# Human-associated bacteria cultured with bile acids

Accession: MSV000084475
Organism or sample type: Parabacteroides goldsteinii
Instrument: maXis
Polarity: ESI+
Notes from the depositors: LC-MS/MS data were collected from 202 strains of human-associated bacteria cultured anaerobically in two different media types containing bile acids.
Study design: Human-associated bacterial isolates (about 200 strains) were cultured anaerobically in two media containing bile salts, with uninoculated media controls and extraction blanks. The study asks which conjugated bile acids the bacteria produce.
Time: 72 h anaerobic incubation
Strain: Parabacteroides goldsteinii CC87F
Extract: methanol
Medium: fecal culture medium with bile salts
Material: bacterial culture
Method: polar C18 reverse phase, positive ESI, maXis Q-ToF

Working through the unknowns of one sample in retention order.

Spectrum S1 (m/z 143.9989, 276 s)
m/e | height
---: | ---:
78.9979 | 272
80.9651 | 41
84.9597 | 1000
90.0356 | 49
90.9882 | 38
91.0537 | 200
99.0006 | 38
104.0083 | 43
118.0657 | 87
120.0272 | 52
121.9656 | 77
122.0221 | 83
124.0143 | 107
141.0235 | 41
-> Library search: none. No formula scored well.

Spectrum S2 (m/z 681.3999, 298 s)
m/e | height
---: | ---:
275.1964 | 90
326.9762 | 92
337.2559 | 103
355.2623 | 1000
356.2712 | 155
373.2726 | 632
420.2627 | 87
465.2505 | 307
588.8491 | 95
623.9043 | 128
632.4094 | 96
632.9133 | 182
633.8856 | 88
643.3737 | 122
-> Best ion formula, uncertain: C36H58NO11+. What was isolated is the M+1 isotope of that ion.

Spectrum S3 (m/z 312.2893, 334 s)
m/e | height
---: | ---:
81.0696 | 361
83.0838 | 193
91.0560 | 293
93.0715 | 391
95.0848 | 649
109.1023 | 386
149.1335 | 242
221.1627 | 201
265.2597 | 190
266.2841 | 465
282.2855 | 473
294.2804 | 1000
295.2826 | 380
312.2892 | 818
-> Composition C19H38NO2+; not identified further. Some main peaks are unassigned, so the spectrum may be mixed.
